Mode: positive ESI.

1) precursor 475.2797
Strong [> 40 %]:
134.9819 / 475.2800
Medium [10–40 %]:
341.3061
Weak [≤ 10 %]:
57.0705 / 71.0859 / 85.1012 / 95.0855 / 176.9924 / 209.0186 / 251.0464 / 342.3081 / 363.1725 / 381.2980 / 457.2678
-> [M+Na]+ of C22H45O7P; a weak lead is CCCCCCCCCCCCCCCCCC(=O)OCC(O)COP(=O)(O)OC or something close to it. Likely class: Glycerophospholipids. Confidence 0.58. Retention time: 8.4 min.
Peak assignments: 57.0705: C4H9+; 71.0859: C5H11+; 85.1012: C6H13+; 95.0855: C7H11+; 134.9819: CH5NaO4P+; 176.9924: C3H7NaO5P+; 209.0186: C4H11NaO6P+; 341.3061: C21H41O3+; 381.2980: C21H42NaO4+ loss of CH3O3P; 457.2678: C22H43NaO6P+ loss of H2O; 475.2800: C22H45NaO7P+ precursor
Possible structures for C22H45O7P [M+Na]+ (probability): CCCCCCCCCCCCCCCCCC(=O)OCC(O)COP(=O)(O)OC, p=0.58; CCCCCCCCCCCCCCCCCC(=O)OC(CO)COP(=O)(O)OC (in silico), p=0.05; other, p=0.37

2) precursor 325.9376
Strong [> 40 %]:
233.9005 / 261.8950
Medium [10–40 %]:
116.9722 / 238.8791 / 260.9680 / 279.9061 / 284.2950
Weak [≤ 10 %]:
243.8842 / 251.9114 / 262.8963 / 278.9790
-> Likely inorganic or metal-containing ion. Confidence 0.80. Retention time: 8.4 min.

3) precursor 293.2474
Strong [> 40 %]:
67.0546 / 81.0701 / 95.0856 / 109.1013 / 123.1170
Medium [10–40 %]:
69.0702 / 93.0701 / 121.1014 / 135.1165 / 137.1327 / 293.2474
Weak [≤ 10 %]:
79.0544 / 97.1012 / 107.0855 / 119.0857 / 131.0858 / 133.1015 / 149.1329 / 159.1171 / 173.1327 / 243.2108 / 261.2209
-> A weak lead: FA 18:3 methyl ester, C19H32O2, [M+H]+. Confidence 0.59. Retention time: 8.4 min.
Peak assignments: 67.0546: C5H7+; 69.0702: C5H9+; 79.0544: C6H7+; 81.0701: C6H9+; 93.0701: C7H9+; 95.0856: C7H11+; 97.1012: C7H13+; 107.0855: C8H11+; 109.1013: C8H13+; 119.0857: C9H11+; 121.1014: C9H13+; 123.1170: C9H15+; 131.0858: C10H11+; 133.1015: C10H13+; 135.1165: C10H15+; 137.1327: C10H17+; 149.1329: C11H17+; 159.1171: C12H15+; 243.2108: C18H27+ loss of CH6O2; 261.2209: C18H29O+ loss of CH4O; 293.2474: C19H33O2+ precursor

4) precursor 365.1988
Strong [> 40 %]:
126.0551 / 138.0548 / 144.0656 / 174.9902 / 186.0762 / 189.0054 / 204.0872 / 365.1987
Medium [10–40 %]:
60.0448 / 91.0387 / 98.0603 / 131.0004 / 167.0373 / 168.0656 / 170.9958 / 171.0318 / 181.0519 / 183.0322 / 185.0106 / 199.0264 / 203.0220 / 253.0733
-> Likely metal adduct ion. This scan alone may not settle the call. Confidence 0.69. Retention time: 8.5 min.

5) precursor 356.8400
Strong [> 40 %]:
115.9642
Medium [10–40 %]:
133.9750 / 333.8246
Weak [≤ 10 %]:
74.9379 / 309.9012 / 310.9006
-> Likely inorganic or metal-containing ion. Confidence 0.80. Retention time: 8.5 min.

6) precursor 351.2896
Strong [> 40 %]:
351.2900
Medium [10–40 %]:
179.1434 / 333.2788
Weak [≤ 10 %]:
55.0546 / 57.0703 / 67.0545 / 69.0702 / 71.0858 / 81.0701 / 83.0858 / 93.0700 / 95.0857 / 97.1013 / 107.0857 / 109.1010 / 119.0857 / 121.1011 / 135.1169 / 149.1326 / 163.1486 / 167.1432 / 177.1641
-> [M+H]+ of C22H38O3; a weak lead is 3,4-Dimethyl-5-pentyl-2-furanundecanoic acid, CCCCCc1oc(CCCCCCCCCCC(=O)O)c(C)c1C or something close to it. Confidence 0.63. Retention time: 8.5 min.
Peak assignments: 55.0546: C4H7+; 57.0703: C4H9+; 67.0545: C5H7+; 69.0702: C5H9+; 71.0858: C5H11+; 81.0701: C6H9+; 83.0858: C6H11+; 93.0700: C7H9+; 95.0857: C7H11+; 97.1013: C7H13+; 107.0857: C8H11+; 109.1010: C8H13+; 119.0857: C9H11+; 121.1011: C9H13+; 135.1169: C10H15+; 149.1326: C11H17+; 163.1486: C12H19+; 167.1432: C11H19O+; 177.1641: C13H21+; 179.1434: C12H19O+; 333.2788: C22H37O2+ loss of H2O; 351.2900: C22H39O3+ precursor
Possible structures for C22H38O3 [M+H]+ (probability): 3,4-Dimethyl-5-pentyl-2-furanundecanoic acid, CCCCCc1oc(CCCCCCCCCCC(=O)O)c(C)c1C, p=0.63; other, p=0.37

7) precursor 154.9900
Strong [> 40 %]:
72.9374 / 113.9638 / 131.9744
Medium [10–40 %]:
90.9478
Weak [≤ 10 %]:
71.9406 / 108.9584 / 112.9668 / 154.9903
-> Likely inorganic or metal-containing ion. Confidence 0.80. Retention time: 8.5 min.

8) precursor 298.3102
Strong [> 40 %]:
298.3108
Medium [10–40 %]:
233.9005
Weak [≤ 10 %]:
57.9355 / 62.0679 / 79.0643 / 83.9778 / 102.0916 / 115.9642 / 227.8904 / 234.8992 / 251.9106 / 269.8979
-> Likely inorganic or metal-containing ion. Confidence 0.80. Retention time: 8.5 min.

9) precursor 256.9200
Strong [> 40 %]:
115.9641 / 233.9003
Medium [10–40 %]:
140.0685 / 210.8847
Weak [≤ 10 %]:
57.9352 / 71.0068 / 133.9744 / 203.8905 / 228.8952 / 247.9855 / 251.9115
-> Likely inorganic or metal-containing ion. Confidence 0.80. Retention time: 8.6 min.

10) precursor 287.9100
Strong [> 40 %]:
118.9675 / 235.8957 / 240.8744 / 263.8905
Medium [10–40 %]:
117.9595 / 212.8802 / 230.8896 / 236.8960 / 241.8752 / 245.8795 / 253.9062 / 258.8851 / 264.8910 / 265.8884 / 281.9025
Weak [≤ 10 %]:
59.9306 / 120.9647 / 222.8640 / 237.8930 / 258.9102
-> Likely inorganic or metal-containing ion. Confidence 0.80. Retention time: 8.6 min.

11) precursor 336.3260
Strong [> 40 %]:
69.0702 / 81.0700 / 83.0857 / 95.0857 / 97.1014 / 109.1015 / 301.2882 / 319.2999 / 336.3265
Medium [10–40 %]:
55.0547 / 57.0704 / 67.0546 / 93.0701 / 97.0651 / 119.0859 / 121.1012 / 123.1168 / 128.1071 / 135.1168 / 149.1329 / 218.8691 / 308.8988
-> A weak lead: FA 22:2 amide, C22H41NO, [M+H]+. Confidence 0.90. Retention time: 8.6 min.
Peak assignments: 55.0547: C4H7+; 57.0704: C4H9+; 67.0546: C5H7+; 69.0702: C5H9+; 81.0700: C6H9+; 83.0857: C6H11+; 93.0701: C7H9+; 95.0857: C7H11+; 97.0651: C6H9O+; 97.1014: C7H13+; 109.1015: C8H13+; 119.0859: C9H11+; 121.1012: C9H13+; 123.1168: C9H15+; 128.1071: C7H14NO+; 135.1168: C10H15+; 149.1329: C11H17+; 301.2882: C22H37+ loss of H2O + NH3; 319.2999: C22H39O+ loss of NH3; 336.3265: C22H42NO+ precursor

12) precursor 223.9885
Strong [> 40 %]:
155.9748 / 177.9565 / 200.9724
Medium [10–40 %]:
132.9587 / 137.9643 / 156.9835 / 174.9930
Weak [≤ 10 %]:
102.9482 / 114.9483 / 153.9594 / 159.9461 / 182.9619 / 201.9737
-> Likely inorganic or metal-containing ion. Confidence 0.80. Retention time: 8.6 min.

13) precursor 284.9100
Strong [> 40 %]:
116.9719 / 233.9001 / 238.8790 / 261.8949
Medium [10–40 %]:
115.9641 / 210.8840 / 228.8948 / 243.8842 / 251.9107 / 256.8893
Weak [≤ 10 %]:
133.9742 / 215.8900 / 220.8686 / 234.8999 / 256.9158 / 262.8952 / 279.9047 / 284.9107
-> Likely inorganic or metal-containing ion. Confidence 0.80. Retention time: 8.6 min.

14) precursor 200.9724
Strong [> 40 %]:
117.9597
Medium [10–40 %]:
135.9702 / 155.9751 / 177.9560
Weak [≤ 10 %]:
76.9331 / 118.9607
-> Likely inorganic or metal-containing ion. Confidence 0.80. Retention time: 8.6 min.

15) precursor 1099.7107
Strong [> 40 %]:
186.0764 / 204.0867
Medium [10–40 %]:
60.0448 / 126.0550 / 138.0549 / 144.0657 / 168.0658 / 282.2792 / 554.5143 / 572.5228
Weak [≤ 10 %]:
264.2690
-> Likely formula C54H102N2O20 ([M+H]+, ion C54H103N2O20+). Confidence 0.79. Retention time: 8.6 min.
Peak assignments: 60.0448: C2H6NO+; 126.0550: C6H8NO2+; 138.0549: C7H8NO2+; 144.0657: C6H10NO3+; 168.0658: C8H10NO3+; 186.0764: C8H12NO4+; 204.0867: C8H14NO5+; 264.2690: C18H34N+; 282.2792: C18H36NO+

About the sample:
Sample origin: Mus musculus
Instrument: Q Exactive
Preparation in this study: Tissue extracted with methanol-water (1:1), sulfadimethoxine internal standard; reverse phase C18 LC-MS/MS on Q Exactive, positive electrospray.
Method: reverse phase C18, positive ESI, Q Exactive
Extract: methanol-water (1:1)
Title: ABX 3D Mouse Plates 1-16
Accession: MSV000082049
